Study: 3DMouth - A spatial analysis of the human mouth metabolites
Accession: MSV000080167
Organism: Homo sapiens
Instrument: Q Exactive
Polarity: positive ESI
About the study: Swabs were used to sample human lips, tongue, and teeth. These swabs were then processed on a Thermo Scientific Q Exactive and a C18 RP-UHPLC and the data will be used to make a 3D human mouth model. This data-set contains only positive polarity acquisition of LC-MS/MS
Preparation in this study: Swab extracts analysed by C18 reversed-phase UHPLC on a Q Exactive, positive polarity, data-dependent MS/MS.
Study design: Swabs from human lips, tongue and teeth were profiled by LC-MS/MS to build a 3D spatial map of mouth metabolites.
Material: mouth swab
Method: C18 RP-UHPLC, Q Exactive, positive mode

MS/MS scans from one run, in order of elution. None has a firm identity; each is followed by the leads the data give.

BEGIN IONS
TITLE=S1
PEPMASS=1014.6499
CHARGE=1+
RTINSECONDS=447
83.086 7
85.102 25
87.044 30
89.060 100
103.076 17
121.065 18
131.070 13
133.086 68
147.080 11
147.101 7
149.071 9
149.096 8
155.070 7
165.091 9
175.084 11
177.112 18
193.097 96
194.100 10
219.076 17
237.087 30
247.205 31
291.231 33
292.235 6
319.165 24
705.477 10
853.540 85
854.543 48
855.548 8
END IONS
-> Low-mass fragments fit 89.060 C4H9O2+, 87.044 C4H7O2+, 85.102 C6H13+, 83.086 C6H11+. Often a marker: 89.060 (polyethylene glycol unit); isomers are possible.

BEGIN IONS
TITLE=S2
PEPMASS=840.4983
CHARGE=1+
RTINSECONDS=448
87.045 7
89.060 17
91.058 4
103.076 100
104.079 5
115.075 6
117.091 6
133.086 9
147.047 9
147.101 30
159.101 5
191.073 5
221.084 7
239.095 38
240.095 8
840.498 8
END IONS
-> Low-mass fragments fit 89.060 C4H9O2+, 87.045 C4H7O2+. Often a marker: 89.060 (polyethylene glycol unit); isomers are possible.

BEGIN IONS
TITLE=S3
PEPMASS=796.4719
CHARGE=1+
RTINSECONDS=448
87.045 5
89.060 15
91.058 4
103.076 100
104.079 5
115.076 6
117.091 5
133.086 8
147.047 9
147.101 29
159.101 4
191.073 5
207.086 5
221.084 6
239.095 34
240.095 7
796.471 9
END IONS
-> Low-mass fragments fit 89.060 C4H9O2+, 87.045 C4H7O2+.

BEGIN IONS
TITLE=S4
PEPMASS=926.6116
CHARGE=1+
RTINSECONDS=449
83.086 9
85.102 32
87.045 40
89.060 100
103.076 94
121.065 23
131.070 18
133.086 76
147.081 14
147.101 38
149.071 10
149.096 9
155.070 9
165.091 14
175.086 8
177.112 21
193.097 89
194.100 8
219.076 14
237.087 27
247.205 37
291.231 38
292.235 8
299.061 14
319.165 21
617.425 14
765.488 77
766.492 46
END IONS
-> Low-mass fragments fit 89.060 C4H9O2+, 87.045 C4H7O2+, 85.102 C6H13+, 83.086 C6H11+. Often a marker: 89.060 (polyethylene glycol unit); isomers are possible.

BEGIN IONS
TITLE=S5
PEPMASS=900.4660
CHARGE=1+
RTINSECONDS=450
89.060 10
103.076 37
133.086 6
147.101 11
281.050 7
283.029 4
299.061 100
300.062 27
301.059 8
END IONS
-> Likely siloxane background ion. Estimated probability 0.95.

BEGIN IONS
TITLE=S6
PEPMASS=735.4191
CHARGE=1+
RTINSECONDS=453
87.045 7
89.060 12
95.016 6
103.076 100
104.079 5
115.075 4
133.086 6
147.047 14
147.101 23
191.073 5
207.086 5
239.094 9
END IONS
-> Low-mass fragments fit 89.060 C4H9O2+, 87.045 C4H7O2+.

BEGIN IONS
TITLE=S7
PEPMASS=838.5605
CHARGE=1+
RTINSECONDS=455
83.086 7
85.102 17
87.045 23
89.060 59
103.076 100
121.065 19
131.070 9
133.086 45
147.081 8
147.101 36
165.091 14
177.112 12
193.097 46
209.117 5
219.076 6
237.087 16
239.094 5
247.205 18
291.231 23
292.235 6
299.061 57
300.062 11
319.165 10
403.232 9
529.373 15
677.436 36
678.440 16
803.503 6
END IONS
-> Best ion formula, uncertain: C42H80NO15+. A better scan would help confirm this. Estimated probability 0.69.
Peaks: 677.436 C31H65O15+ | 529.373 C29H53O8+ | 403.232 C20H35O8+ | 299.061 C9H15O11+ | 291.231 C19H31O2+ | 247.205 C17H27O+ | 209.117 C12H17O3+ | 177.112 C8H17O4+ | 165.091 C10H13O2+ | 147.101 C7H15O3+ | 147.081 C10H11O+ | 131.070 C6H11O3+ | 121.065 C8H9O+ | 103.076 C5H11O2+ | 89.060 C4H9O2+ | 87.045 C4H7O2+ | 85.102 C6H13+ | 83.086 C6H11+

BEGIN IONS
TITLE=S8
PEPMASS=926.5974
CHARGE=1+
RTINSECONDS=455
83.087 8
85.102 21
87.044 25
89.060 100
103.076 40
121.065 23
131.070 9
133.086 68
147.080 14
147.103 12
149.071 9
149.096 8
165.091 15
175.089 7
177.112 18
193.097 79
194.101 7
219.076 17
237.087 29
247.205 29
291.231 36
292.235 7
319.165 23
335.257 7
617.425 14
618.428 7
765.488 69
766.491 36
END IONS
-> Low-mass fragments fit 89.060 C4H9O2+, 87.044 C4H7O2+, 85.102 C6H13+, 83.087 C6H11+. Often a marker: 89.060 (polyethylene glycol unit); isomers are possible.

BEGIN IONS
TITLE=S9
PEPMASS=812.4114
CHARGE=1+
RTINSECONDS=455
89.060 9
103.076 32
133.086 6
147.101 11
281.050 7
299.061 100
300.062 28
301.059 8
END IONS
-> Likely siloxane background ion. Estimated probability 0.95.

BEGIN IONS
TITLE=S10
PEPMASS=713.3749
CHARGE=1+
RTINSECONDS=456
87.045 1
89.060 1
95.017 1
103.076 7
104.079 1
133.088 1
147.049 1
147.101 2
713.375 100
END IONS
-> Low-mass fragments fit 89.060 C4H9O2+, 87.045 C4H7O2+. Often a marker: 89.060 (polyethylene glycol unit); isomers are possible.

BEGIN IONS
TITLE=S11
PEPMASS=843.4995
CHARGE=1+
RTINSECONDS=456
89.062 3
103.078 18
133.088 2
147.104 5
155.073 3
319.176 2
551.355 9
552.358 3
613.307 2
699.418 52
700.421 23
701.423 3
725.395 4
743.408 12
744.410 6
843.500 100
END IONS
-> Best ion formula, uncertain: C42H76NaO15+. Another ion of the same compound would help confirm this. Estimated probability 0.70.

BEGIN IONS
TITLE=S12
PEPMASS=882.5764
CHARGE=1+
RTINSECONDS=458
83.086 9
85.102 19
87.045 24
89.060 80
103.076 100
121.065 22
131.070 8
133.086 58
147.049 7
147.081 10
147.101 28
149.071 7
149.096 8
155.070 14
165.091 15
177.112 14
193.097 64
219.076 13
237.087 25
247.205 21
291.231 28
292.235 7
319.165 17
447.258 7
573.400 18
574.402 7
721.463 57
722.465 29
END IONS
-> Best ion formula, uncertain: C44H84NO16+. Estimated probability 0.69.
Peaks: 722.465 C36H68NO13+ | 721.463 C33H69O16+ | 573.400 C31H57O9+ | 291.231 C19H31O2+ | 247.205 C17H27O+ | 177.112 C8H17O4+ | 165.091 C10H13O2+ | 149.096 C10H13O+ | 147.101 C7H15O3+ | 147.081 C10H11O+ | 131.070 C6H11O3+ | 121.065 C8H9O+ | 103.076 C5H11O2+ | 89.060 C4H9O2+ | 87.045 C4H7O2+ | 85.102 C6H13+ | 83.086 C6H11+

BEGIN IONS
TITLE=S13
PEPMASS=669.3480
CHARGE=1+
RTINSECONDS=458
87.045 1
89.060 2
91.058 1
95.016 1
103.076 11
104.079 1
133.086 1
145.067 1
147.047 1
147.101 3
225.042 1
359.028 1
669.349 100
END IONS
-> Best ion formula, uncertain: C29H58KO14+. Estimated probability 0.66.
Peaks: 669.349 C29H58KO14+ (precursor) | 147.101 C7H15O3+ | 103.076 C5H11O2+ | 89.060 C4H9O2+ | 87.045 C4H7O2+
Candidates for C29H58O14 [M+K]+, with the chance of each: COCCOCCOCCOCCOCCOCCOCCOCCOCCOCCOCCOCC(=O)OC(C)(C)C, p=0.07 | C=COCCOCCOCCOCCOCCOCCOCCOCCOCCOCCOCCOCCOCCOC, p=0.07 | COCCOCCOCCOCCOCCOCCOCCOCCOCCOCCOCCOCCOC(=O)C(C)C, p=0.03 | none of these, p=0.83

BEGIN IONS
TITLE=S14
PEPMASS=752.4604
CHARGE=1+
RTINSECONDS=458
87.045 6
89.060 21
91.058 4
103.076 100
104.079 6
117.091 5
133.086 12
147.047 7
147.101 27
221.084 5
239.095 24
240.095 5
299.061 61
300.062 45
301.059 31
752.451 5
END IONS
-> Low-mass fragments fit 89.060 C4H9O2+, 87.045 C4H7O2+. Often a marker: 89.060 (polyethylene glycol unit); isomers are possible.

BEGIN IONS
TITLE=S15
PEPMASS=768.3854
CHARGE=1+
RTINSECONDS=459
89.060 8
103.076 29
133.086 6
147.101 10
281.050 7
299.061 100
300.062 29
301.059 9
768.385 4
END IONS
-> Likely siloxane background ion. Estimated probability 0.95.

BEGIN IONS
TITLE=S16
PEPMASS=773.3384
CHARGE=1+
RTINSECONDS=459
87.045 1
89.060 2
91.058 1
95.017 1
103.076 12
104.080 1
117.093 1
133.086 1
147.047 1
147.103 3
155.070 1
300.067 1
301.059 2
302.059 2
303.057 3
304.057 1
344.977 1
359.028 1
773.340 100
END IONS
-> Low-mass fragments fit 89.060 C4H9O2+, 87.045 C4H7O2+. Often a marker: 89.060 (polyethylene glycol unit); isomers are possible.

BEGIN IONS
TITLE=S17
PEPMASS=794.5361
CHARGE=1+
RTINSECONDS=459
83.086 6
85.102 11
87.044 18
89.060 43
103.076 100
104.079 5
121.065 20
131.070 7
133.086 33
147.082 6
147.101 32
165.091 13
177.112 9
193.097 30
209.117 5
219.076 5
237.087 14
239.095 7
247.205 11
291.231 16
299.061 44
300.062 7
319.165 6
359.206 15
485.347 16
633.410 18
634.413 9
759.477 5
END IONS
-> Best ion formula, uncertain: C40H72N7O9+. This spectrum alone may not be enough to confirm it. Estimated probability 0.58.
Peaks: 633.410 C35H57N2O8+ | 247.205 C17H27O+ | 219.076 C11H11N2O3+ | 193.097 C10H13N2O2+ | 165.091 C10H13O2+ | 147.101 C7H15O3+ | 147.082 C10H11O+ | 131.070 C6H11O3+ | 121.065 C8H9O+ | 103.076 C5H11O2+ | 87.044 C4H7O2+ | 85.102 C6H13+ | 83.086 C6H11+
Candidates for C40H71N7O9 [M+H]+, with the chance of each: Taxlllaid C, CC(C)CCC(=O)NC1C(=O)NC(C)C(=O)NC(CC(C)C)C(=O)NC(CC(C)C)C(=O)NC(CC(C)C)C(=O)NC(CC(C)C)C(=O)NC(C)C(=O)OC1C, p=0.13 | none of these, p=0.87

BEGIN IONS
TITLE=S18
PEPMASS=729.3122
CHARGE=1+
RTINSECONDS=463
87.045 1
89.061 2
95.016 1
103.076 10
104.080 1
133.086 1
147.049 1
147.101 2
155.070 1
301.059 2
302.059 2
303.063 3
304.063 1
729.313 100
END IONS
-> Candidate ion formulas, none certain: C33H54NaO14S+ 0.10. Low-mass fragments fit 89.061 C4H9O2+, 87.045 C4H7O2+. Often a marker: 89.061 (polyethylene glycol unit); isomers are possible.

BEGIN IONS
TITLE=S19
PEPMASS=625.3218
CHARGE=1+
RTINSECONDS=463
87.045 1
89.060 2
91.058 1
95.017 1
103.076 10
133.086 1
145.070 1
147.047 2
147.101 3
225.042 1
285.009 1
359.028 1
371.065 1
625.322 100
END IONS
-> Low-mass fragments fit 89.060 C4H9O2+, 87.045 C4H7O2+. Often a marker: 89.060 (polyethylene glycol unit); isomers are possible.
